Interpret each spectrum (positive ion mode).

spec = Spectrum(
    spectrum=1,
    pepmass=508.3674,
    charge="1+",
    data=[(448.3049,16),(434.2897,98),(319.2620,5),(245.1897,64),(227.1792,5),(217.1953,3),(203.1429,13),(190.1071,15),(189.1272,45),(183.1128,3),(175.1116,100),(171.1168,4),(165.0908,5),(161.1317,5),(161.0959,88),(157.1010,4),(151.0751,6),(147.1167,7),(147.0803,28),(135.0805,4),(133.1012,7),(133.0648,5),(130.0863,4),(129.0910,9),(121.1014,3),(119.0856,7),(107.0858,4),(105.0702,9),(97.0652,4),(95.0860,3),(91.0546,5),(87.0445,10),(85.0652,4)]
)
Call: Best ion formula, uncertain: C27H51NNaO6+. This ion alone may not settle the call. RT = 413 s.
Peaks: m/z 448.3049 C24H43NNaO5+ loss of C3H8O; m/z 434.2897 C23H41NNaO5+ loss of C4H10O; m/z 190.1071 C8H16NO4+; m/z 133.1012 C10H13+; m/z 133.0648 C9H9O+; m/z 129.0910 C7H13O2+; m/z 119.0856 C9H11+; m/z 105.0702 C8H9+; m/z 97.0652 C6H9O+; m/z 91.0546 C7H7+; m/z 87.0445 C4H7O2+; m/z 85.0652 C5H9O+

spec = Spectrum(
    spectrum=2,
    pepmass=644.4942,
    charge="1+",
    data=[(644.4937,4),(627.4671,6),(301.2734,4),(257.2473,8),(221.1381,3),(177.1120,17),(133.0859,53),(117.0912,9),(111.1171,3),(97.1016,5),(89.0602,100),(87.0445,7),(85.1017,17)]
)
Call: [M+NH4]+ of C32H66O11; a weak lead is CCCCCCCCCCCCOCCOCCOCCOCCOCCOCCOCCOCCOCCOCCO or something close to it. Class: Organooxygen compounds. RT = 414 s.
Ranked candidates for C32H66O11 [M+NH4]+: CCCCCCCCCCCCOCCOCCOCCOCCOCCOCCOCCOCCOCCOCCO, p=0.67; CC(C)CC(C)CC(CC(C)C)OCCOCCOCCOCCOCCOCCOCCOCCOCCOCCO, p=0.03; none of these, p=0.30
Peaks: m/z 644.4937 C32H70NO11+ (precursor); m/z 627.4671 C32H67O11+ loss of NH3; m/z 301.2734 C18H37O3+; m/z 257.2473 C16H33O2+; m/z 177.1120 C8H17O4+; m/z 133.0859 C6H13O3+; m/z 117.0912 C6H13O2+; m/z 97.1016 C7H13+; m/z 89.0602 C4H9O2+; m/z 87.0445 C4H7O2+; m/z 85.1017 C6H13+

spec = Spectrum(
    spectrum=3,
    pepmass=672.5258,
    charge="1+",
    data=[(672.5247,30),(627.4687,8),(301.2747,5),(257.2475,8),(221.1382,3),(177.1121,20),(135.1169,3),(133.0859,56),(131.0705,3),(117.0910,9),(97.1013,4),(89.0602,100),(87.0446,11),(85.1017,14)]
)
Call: Ion C34H74NO11+, likely [M+NH4]+ of C34H70O11; structure open. Class: Organooxygen compounds. RT = 415 s.
Ranked candidates for C34H70O11 [M+NH4]+: CCCCCCCCCCCCCCOCCOCCOCCOCCOCCOCCOCCOCCOCCOCCO, p=0.28; CCCCCCCCCCCCC(C)OCCOCCOCCOCCOCCOCCOCCOCCOCCOCCO (in silico), p=0.05; none of these, p=0.67
Peaks: m/z 672.5247 C34H74NO11+ (precursor); m/z 627.4687 C32H67O11+ loss of C2H7N; m/z 301.2747 C18H37O3+; m/z 257.2475 C16H33O2+; m/z 177.1121 C8H17O4+; m/z 133.0859 C6H13O3+; m/z 117.0910 C6H13O2+; m/z 97.1013 C7H13+; m/z 89.0602 C4H9O2+; m/z 87.0446 C4H7O2+; m/z 85.1017 C6H13+

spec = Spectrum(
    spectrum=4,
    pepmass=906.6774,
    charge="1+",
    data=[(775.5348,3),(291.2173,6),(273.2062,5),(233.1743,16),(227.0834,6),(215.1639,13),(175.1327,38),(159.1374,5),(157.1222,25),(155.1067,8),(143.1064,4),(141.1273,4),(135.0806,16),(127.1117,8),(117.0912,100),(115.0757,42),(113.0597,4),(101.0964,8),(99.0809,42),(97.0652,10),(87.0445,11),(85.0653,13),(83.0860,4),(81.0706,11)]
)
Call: Likely CC(O)COC(C)COC(C)COC(C)COC(C)COC(C)COC(C)COC(C)COC(C)COC(C)COC(C)COC(C)COC(C)COC(C)COC(C)CO (C45H92O16, [M+NH4]+). Class: Organooxygen compounds. RT = 415 s.
Ranked candidates for C45H92O16 [M+NH4]+: CC(O)COC(C)COC(C)COC(C)COC(C)COC(C)COC(C)COC(C)COC(C)COC(C)COC(C)COC(C)COC(C)COC(C)COC(C)CO, p=0.74; none of these, p=0.26
Peaks: m/z 291.2173 C15H31O5+; m/z 273.2062 C15H29O4+; m/z 233.1743 C12H25O4+; m/z 227.0834 C18H11+; m/z 215.1639 C12H23O3+; m/z 175.1327 C9H19O3+; m/z 159.1374 C9H19O2+; m/z 157.1222 C9H17O2+; m/z 155.1067 C9H15O2+; m/z 141.1273 C9H17O+; m/z 135.0806 C9H11O+; m/z 127.1117 C8H15O+; m/z 117.0912 C6H13O2+; m/z 115.0757 C6H11O2+; m/z 101.0964 C6H13O+; m/z 99.0809 C6H11O+; m/z 97.0652 C6H9O+; m/z 87.0445 C4H7O2+; m/z 85.0653 C5H9O+; m/z 81.0706 C6H9+

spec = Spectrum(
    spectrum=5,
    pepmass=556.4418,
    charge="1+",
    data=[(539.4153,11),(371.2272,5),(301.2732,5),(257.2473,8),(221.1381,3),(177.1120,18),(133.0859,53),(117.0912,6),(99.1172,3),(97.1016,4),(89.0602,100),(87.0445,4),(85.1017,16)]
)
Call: [M+NH4]+ of C28H58O9; a weak lead is Octaethylene glycol monododecyl ether, CCCCCCCCCCCCOCCOCCOCCOCCOCCOCCOCCOCCO or something close to it. Class: Organooxygen compounds. RT = 416 s.
Ranked candidates for C28H58O9 [M+NH4]+: Octaethylene glycol monododecyl ether, CCCCCCCCCCCCOCCOCCOCCOCCOCCOCCOCCOCCO, p=0.58; none of these, p=0.42
Peaks: m/z 539.4153 C28H59O9+ loss of NH3; m/z 371.2272 C16H35O9+; m/z 301.2732 C18H37O3+; m/z 257.2473 C16H33O2+; m/z 177.1120 C8H17O4+; m/z 133.0859 C6H13O3+; m/z 117.0912 C6H13O2+; m/z 89.0602 C4H9O2+; m/z 85.1017 C6H13+

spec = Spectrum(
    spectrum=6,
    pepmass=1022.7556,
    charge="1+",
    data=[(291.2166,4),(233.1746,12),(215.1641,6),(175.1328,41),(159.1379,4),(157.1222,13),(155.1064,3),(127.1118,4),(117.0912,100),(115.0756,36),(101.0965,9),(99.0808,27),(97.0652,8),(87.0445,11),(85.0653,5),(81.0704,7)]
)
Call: Tentatively CC(O)COC(C)COC(C)COC(C)COC(C)COC(C)COC(C)COC(C)COC(C)COC(C)COC(C)COC(C)COC(C)COC(C)COC(C)COC(C)COC(C)CO (C51H104O18, [M+NH4]+). RT = 416 s.
Ranked candidates for C51H104O18 [M+NH4]+: CC(O)COC(C)COC(C)COC(C)COC(C)COC(C)COC(C)COC(C)COC(C)COC(C)COC(C)COC(C)COC(C)COC(C)COC(C)COC(C)COC(C)CO, p=0.60; none of these, p=0.40
Peaks: m/z 233.1746 C12H25O4+; m/z 215.1641 C12H23O3+; m/z 175.1328 C9H19O3+; m/z 159.1379 C9H19O2+; m/z 157.1222 C9H17O2+; m/z 117.0912 C6H13O2+; m/z 115.0756 C6H11O2+; m/z 101.0965 C6H13O+; m/z 99.0808 C6H11O+; m/z 97.0652 C6H9O+; m/z 87.0445 C4H7O2+; m/z 85.0653 C5H9O+; m/z 81.0704 C6H9+

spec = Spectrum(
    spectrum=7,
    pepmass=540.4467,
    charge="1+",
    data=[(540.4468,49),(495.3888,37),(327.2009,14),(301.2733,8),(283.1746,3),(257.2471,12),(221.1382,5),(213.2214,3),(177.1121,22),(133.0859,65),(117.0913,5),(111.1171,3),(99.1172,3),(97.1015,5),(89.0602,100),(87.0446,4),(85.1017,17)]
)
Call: [M+NH4]+ of C28H58O8; a weak lead is CCCCCCCCCCCCCCOCCOCCOCCOCCOCCOCCOCCO or something close to it. Class: Organooxygen compounds. RT = 417 s.
Ranked candidates for C28H58O8 [M+NH4]+: CCCCCCCCCCCCCCOCCOCCOCCOCCOCCOCCOCCO, p=0.53; none of these, p=0.47
Peaks: m/z 540.4468 C28H62NO8+ (precursor); m/z 495.3888 C26H55O8+ loss of C2H7N; m/z 327.2009 C14H31O8+; m/z 257.2471 C16H33O2+; m/z 117.0913 C6H13O2+; m/z 97.1015 C7H13+; m/z 87.0446 C4H7O2+; m/z 85.1017 C6H13+

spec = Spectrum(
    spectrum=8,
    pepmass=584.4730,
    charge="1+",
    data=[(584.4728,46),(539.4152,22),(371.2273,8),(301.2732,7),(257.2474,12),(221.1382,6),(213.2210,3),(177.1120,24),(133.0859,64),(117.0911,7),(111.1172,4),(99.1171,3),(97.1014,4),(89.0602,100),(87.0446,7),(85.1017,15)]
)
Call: [M+NH4]+ of C30H62O9; a weak lead is CCCCCCCCCCCCCCOCCOCCOCCOCCOCCOCCOCCOCCO or something close to it. RT = 417 s.
Ranked candidates for C30H62O9 [M+NH4]+: CCCCCCCCCCCCCCOCCOCCOCCOCCOCCOCCOCCOCCO, p=0.63; none of these, p=0.37
Peaks: m/z 584.4728 C30H66NO9+ (precursor); m/z 539.4152 C28H59O9+ loss of C2H7N; m/z 371.2273 C16H35O9+; m/z 301.2732 C18H37O3+; m/z 257.2474 C16H33O2+; m/z 221.1382 C10H21O5+; m/z 177.1120 C8H17O4+; m/z 133.0859 C6H13O3+; m/z 117.0911 C6H13O2+; m/z 89.0602 C4H9O2+; m/z 87.0446 C4H7O2+; m/z 85.1017 C6H13+

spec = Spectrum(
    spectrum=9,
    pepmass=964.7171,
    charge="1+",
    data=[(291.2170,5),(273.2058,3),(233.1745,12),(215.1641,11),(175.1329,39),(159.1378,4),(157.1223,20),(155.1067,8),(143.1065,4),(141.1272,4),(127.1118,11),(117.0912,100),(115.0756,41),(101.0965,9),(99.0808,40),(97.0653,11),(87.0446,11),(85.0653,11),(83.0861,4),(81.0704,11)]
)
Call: Likely CC(O)COC(C)COC(C)COC(C)COC(C)COC(C)COC(C)COC(C)COC(C)COC(C)COC(C)COC(C)COC(C)COC(C)COC(C)COC(C)CO (C48H98O17, [M+NH4]+). Class: Organooxygen compounds. RT = 418 s.
Ranked candidates for C48H98O17 [M+NH4]+: CC(O)COC(C)COC(C)COC(C)COC(C)COC(C)COC(C)COC(C)COC(C)COC(C)COC(C)COC(C)COC(C)COC(C)COC(C)COC(C)CO, p=0.71; OCCCOCCCOCCCOCCCOCCCOCCCOCCCOCCCOCCCOCCCOCCCOCCCOCCCOCCCOCCCOCCCO, p=0.09; none of these, p=0.20
Peaks: m/z 291.2170 C15H31O5+; m/z 233.1745 C12H25O4+; m/z 215.1641 C12H23O3+; m/z 175.1329 C9H19O3+; m/z 157.1223 C9H17O2+; m/z 155.1067 C9H15O2+; m/z 143.1065 C8H15O2+; m/z 141.1272 C9H17O+; m/z 127.1118 C8H15O+; m/z 117.0912 C6H13O2+; m/z 115.0756 C6H11O2+; m/z 101.0965 C6H13O+; m/z 99.0808 C6H11O+; m/z 97.0653 C6H9O+; m/z 87.0446 C4H7O2+; m/z 85.0653 C5H9O+; m/z 83.0861 C6H11+; m/z 81.0704 C6H9+

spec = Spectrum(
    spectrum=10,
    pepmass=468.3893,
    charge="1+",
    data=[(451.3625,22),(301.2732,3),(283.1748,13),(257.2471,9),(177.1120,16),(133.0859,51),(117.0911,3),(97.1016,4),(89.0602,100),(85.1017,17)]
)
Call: Ion C24H54NO7+, likely [M+NH4]+ of C24H50O7; structure open. Class: Organooxygen compounds. RT = 418 s.
Ranked candidates for C24H50O7 [M+NH4]+: Hexaethylene glycol monododecyl ether, CCCCCCCCCCCCOCCOCCOCCOCCOCCOCCO, p=0.38; CCCCCCCCCCC(C)OCCOCCOCCOCCOCCOCCO (in silico), p=0.05; none of these, p=0.57
Peaks: m/z 451.3625 C24H51O7+ loss of NH3; m/z 283.1748 C12H27O7+; m/z 257.2471 C16H33O2+; m/z 97.1016 C7H13+; m/z 85.1017 C6H13+

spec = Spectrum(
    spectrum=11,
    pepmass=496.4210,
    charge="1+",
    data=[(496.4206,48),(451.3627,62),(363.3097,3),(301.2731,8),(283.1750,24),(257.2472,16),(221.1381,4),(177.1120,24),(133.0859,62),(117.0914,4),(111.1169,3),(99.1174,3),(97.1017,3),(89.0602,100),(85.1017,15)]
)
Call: [M+NH4]+ of C26H54O7; a weak lead is 3,6,9,12,15,18-Hexaoxadotriacontan-1-ol, CCCCCCCCCCCCCCOCCOCCOCCOCCOCCOCCO or something close to it. Class: Organooxygen compounds. RT = 418 s.
Ranked candidates for C26H54O7 [M+NH4]+: 3,6,9,12,15,18-Hexaoxadotriacontan-1-ol, CCCCCCCCCCCCCCOCCOCCOCCOCCOCCOCCO, p=0.60; none of these, p=0.40
Peaks: m/z 496.4206 C26H58NO7+ (precursor); m/z 451.3627 C24H51O7+ loss of C2H7N; m/z 283.1750 C12H27O7+; m/z 257.2472 C16H33O2+; m/z 117.0914 C6H13O2+; m/z 85.1017 C6H13+

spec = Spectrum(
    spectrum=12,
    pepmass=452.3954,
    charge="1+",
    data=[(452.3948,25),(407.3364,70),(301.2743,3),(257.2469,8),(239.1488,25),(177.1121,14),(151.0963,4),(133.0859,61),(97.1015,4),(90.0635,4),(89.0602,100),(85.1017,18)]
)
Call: [M+NH4]+ of C24H50O6; a weak lead is CCCCCCCCCCCCCCOCCOCCOCCOCCOCCO or something close to it. Class: Organooxygen compounds. RT = 418 s.
Ranked candidates for C24H50O6 [M+NH4]+: CCCCCCCCCCCCCCOCCOCCOCCOCCOCCO, p=0.70; none of these, p=0.30
Peaks: m/z 452.3948 C24H54NO6+ (precursor); m/z 407.3364 C22H47O6+ loss of C2H7N; m/z 239.1488 C10H23O6+; m/z 97.1015 C7H13+; m/z 85.1017 C6H13+

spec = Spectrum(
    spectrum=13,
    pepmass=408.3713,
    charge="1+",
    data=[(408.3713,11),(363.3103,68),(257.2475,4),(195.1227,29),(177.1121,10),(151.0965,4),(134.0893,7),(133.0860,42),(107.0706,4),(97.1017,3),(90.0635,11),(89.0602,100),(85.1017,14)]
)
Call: [M+NH4]+ of C22H46O5; a weak lead is 2-[2-[2-(2-tetradecoxyethoxy)ethoxy]ethoxy]ethanol, CCCCCCCCCCCCCCOCCOCCOCCOCCO or something close to it. RT = 419 s.
Ranked candidates for C22H46O5 [M+NH4]+: 2-[2-[2-(2-tetradecoxyethoxy)ethoxy]ethoxy]ethanol, CCCCCCCCCCCCCCOCCOCCOCCOCCO, p=0.52; none of these, p=0.48
Peaks: m/z 408.3713 C22H50NO5+ (precursor); m/z 363.3103 C20H43O5+ loss of C2H7N; m/z 195.1227 C8H19O5+; m/z 151.0965 C6H15O4+; m/z 85.1017 C6H13+

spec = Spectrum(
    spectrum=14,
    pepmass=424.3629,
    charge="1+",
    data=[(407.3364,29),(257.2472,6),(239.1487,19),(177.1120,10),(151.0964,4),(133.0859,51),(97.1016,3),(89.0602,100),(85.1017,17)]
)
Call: [M+NH4]+ of C22H46O6; a weak lead is Laureth-5, CCCCCCCCCCCCOCCOCCOCCOCCOCCO or something close to it. Class: Organooxygen compounds. RT = 419 s.
Ranked candidates for C22H46O6 [M+NH4]+: Laureth-5, CCCCCCCCCCCCOCCOCCOCCOCCOCCO, p=0.68; none of these, p=0.32
Peaks: m/z 407.3364 C22H47O6+ loss of NH3; m/z 239.1487 C10H23O6+; m/z 85.1017 C6H13+

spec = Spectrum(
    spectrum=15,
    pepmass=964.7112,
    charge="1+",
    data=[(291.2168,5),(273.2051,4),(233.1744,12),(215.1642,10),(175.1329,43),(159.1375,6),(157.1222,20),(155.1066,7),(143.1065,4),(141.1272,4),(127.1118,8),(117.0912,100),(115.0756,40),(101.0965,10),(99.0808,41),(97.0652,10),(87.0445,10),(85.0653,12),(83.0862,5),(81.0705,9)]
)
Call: Likely CC(O)COC(C)COC(C)COC(C)COC(C)COC(C)COC(C)COC(C)COC(C)COC(C)COC(C)COC(C)COC(C)COC(C)COC(C)COC(C)CO (C48H98O17, [M+NH4]+). RT = 419 s.
Ranked candidates for C48H98O17 [M+NH4]+: CC(O)COC(C)COC(C)COC(C)COC(C)COC(C)COC(C)COC(C)COC(C)COC(C)COC(C)COC(C)COC(C)COC(C)COC(C)COC(C)CO, p=0.71; OCCCOCCCOCCCOCCCOCCCOCCCOCCCOCCCOCCCOCCCOCCCOCCCOCCCOCCCOCCCOCCCO, p=0.09; none of these, p=0.20
Peaks: m/z 291.2168 C15H31O5+; m/z 233.1744 C12H25O4+; m/z 215.1642 C12H23O3+; m/z 175.1329 C9H19O3+; m/z 159.1375 C9H19O2+; m/z 157.1222 C9H17O2+; m/z 155.1066 C9H15O2+; m/z 143.1065 C8H15O2+; m/z 127.1118 C8H15O+; m/z 117.0912 C6H13O2+; m/z 115.0756 C6H11O2+; m/z 101.0965 C6H13O+; m/z 99.0808 C6H11O+; m/z 97.0652 C6H9O+; m/z 87.0445 C4H7O2+; m/z 85.0653 C5H9O+; m/z 83.0862 C6H11+; m/z 81.0705 C6H9+

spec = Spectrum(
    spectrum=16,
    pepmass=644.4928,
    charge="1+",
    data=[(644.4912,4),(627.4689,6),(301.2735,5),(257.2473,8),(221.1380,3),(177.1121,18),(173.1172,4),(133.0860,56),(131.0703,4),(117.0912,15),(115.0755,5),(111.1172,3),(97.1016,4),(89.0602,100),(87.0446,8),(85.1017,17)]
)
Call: [M+NH4]+ of C32H66O11; a weak lead is CCCCCCCCCCCCOCCOCCOCCOCCOCCOCCOCCOCCOCCOCCO or something close to it. Class: Organooxygen compounds. RT = 420 s.
Ranked candidates for C32H66O11 [M+NH4]+: CCCCCCCCCCCCOCCOCCOCCOCCOCCOCCOCCOCCOCCOCCO, p=0.66; CC(C)CC(C)CC(CC(C)C)OCCOCCOCCOCCOCCOCCOCCOCCOCCOCCO, p=0.03; none of these, p=0.31
Peaks: m/z 644.4912 C32H70NO11+ (precursor); m/z 627.4689 C32H67O11+ loss of NH3; m/z 301.2735 C18H37O3+; m/z 257.2473 C16H33O2+; m/z 177.1121 C8H17O4+; m/z 133.0860 C6H13O3+; m/z 117.0912 C6H13O2+; m/z 115.0755 C6H11O2+; m/z 97.1016 C7H13+; m/z 89.0602 C4H9O2+; m/z 87.0446 C4H7O2+; m/z 85.1017 C6H13+

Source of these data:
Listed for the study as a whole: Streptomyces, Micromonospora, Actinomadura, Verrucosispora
Acquired on: Q Exactive
Preparation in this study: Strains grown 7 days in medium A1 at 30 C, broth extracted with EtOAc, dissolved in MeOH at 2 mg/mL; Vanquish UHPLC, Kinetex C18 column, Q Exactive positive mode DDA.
Sample: medium: medium A1; extract: ethyl acetate; material: bacterial culture crude extract; strain: PTE-009; time: 7 days; method: Q Exactive, C18, positive mode
Project: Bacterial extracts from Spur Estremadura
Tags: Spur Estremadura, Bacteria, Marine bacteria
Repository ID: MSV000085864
